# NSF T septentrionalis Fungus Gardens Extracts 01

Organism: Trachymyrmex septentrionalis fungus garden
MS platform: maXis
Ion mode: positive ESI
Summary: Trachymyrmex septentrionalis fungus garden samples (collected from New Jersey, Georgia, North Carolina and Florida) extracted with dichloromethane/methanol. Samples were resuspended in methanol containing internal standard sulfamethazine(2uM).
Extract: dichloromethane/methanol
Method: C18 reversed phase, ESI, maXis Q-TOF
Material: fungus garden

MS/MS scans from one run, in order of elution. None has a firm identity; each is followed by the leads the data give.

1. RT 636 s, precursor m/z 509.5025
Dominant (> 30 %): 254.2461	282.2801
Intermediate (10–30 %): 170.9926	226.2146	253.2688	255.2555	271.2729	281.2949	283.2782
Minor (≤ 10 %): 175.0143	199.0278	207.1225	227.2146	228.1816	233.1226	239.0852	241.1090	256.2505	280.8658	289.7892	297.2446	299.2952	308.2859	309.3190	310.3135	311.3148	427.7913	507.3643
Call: The ion is C32H65N2O2+. This scan alone may not settle the call.

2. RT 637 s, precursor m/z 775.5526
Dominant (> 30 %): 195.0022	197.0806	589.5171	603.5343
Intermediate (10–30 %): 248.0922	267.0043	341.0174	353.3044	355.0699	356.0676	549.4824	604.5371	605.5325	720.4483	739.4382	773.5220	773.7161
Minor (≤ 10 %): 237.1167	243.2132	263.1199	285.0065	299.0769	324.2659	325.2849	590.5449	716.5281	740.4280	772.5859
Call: Best ion formula, uncertain: C46H79O7S+. This scan alone may not settle the call.
Fragment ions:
603.5343 C39H71O4+
589.5171 C38H69O4+
353.3044 C22H41O3+
285.0065 C11H9O7S+
243.2132 C15H31S+
197.0806 C10H13O4+

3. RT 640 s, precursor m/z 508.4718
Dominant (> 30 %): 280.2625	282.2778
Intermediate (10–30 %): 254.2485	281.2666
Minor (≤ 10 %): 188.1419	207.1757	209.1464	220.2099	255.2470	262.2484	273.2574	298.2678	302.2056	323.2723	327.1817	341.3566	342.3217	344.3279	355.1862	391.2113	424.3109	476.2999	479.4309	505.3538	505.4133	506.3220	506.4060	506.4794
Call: C32H62NO3+; most likely C32H61NO3 as [M+H]+. No structure assigned.
Fragment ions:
282.2778 C18H36NO+
280.2625 C18H34NO+
273.2574 C20H33+
254.2485 C16H32NO+

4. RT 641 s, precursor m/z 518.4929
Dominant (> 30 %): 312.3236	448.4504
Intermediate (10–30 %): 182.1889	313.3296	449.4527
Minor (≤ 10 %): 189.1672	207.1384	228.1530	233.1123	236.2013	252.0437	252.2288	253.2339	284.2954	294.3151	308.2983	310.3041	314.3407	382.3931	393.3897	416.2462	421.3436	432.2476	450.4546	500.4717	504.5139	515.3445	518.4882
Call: Best ion formula, uncertain: C34H64NO2+. This scan alone may not settle the call.

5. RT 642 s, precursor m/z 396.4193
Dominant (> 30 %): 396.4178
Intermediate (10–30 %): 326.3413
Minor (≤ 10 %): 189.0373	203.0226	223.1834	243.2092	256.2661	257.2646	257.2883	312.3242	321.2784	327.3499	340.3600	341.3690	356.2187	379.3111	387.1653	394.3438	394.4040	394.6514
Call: Best ion formula, uncertain: C26H54NO+. This scan alone may not settle the call.

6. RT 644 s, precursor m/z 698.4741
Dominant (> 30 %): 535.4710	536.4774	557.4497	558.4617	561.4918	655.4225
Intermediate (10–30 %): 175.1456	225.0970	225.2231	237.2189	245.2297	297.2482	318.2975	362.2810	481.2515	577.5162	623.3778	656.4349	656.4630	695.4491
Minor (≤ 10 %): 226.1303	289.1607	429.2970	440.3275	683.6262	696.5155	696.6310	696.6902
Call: Best ion formula, uncertain: C38H69NO8P+.
Fragment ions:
656.4630 C36H67NO7P+
655.4225 C35H62NO8P+•
577.5162 C37H69O4+
558.4617 C32H65NO4P+
535.4710 C34H63O4+
440.3275 C25H47NO3P+
429.2970 C20H46O7P+
362.2810 C19H41NO3P+

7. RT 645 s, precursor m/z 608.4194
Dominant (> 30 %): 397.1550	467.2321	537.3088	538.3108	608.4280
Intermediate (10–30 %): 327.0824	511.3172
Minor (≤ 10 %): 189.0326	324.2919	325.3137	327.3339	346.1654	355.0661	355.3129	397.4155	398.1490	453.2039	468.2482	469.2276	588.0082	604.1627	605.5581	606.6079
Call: Best ion formula, uncertain: C36H60NNaO3P+. Another ion of the same compound would help confirm this. Much of the strong signal is not assigned to this ion.

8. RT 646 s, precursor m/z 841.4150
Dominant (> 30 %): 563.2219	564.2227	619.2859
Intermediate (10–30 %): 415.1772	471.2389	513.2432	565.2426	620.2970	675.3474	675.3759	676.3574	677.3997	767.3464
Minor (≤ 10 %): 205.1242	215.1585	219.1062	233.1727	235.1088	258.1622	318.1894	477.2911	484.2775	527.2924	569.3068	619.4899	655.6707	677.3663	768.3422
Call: Best ion formula, uncertain: C49H61O12+. This scan alone may not settle the call.

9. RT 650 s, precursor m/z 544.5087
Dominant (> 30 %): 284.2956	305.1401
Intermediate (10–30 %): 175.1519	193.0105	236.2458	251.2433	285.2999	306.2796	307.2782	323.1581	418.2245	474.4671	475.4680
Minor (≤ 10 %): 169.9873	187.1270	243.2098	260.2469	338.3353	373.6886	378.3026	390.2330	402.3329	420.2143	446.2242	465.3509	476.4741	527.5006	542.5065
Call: Best ion formula, uncertain: C36H66NO2+. Much of the strong signal is not assigned to this ion.

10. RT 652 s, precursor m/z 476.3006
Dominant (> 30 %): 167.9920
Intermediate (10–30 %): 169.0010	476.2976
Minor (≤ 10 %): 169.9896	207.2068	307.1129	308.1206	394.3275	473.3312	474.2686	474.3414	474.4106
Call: Formula candidates: C27H42NO6+ (score 0.16, explains 39%).

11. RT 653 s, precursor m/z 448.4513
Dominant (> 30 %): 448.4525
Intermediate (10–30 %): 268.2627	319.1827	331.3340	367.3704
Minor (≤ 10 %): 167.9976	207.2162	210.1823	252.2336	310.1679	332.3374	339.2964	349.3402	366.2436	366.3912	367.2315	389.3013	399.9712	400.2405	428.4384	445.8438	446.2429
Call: Best ion formula, uncertain: C30H58NO+. This scan alone may not settle the call.

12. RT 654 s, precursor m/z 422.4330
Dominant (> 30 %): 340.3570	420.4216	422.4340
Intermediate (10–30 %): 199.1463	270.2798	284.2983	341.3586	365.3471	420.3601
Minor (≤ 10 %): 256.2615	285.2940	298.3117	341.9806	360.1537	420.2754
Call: Best ion formula, uncertain: C28H56NO+. This scan alone may not settle the call.

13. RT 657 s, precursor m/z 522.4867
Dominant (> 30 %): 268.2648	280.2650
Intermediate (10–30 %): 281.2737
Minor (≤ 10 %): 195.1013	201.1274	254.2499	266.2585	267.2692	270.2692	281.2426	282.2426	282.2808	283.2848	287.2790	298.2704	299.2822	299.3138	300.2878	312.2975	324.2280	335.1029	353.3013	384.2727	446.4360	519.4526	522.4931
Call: Best ion formula, uncertain: C33H64NO3+. This scan alone may not settle the call.

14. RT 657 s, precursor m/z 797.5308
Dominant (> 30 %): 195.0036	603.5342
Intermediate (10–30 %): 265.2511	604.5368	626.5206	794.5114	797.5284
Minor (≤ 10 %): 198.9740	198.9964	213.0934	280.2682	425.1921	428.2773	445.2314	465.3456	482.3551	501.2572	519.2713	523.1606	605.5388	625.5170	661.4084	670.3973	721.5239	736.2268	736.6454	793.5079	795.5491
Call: C42H79NaO10P+; most likely C42H79O10P as [M+Na]+. No structure assigned. Class: Glycerophospholipids.
Fragment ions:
797.5284 C42H79NaO10P+ (precursor)
465.3456 C26H51NaO3P+
445.2314 C20H39NaO7P+
195.0036 C3H9NaO6P+

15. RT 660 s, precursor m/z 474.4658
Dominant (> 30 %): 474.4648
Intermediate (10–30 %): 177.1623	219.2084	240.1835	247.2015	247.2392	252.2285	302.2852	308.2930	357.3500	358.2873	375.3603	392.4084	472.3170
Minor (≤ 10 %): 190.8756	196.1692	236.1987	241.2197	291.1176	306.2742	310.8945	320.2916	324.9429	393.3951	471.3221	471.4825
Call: Best ion formula, uncertain: C32H60NO+. This scan alone may not settle the call.

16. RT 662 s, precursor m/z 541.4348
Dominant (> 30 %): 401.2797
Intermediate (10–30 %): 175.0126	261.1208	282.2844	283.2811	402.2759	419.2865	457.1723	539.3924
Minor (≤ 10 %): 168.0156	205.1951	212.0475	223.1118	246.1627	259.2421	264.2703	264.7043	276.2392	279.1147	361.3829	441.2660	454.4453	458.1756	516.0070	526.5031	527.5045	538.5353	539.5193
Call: Best ion formula, uncertain: C30H63NaO4P+. This scan alone may not settle the call.
Fragment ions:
401.2797 C20H43NaO4P+
361.3829 C26H49+
259.2421 C19H31+
205.1951 C15H25+
175.0126 C4H9NaO4P+

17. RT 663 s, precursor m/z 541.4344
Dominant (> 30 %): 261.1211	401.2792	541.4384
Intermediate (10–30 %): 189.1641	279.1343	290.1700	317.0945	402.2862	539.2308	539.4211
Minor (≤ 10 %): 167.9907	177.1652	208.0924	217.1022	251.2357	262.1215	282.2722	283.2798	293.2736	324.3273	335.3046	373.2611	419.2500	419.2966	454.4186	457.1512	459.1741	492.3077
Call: Best ion formula, uncertain: C30H63NaO4P+.
Fragment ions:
541.4384 C30H63NaO4P+ (precursor)
401.2792 C20H43NaO4P+
261.1211 C10H23NaO4P+
251.2357 C17H31O+
189.1641 C14H21+

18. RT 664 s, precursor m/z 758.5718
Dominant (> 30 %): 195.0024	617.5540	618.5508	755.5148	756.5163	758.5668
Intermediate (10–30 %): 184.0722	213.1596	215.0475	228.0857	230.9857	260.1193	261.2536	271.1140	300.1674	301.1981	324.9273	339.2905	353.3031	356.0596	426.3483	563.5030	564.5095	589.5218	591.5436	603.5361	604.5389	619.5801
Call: The ion is C42H81NO8P+. This scan alone may not settle the call.

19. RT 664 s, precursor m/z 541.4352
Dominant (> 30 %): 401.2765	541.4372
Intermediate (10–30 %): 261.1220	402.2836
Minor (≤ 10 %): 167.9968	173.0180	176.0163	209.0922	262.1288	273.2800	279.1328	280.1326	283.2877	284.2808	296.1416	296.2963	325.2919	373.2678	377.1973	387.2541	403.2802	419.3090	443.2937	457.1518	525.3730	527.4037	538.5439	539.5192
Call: Best ion formula, uncertain: C30H63NaO4P+. This scan alone may not settle the call.
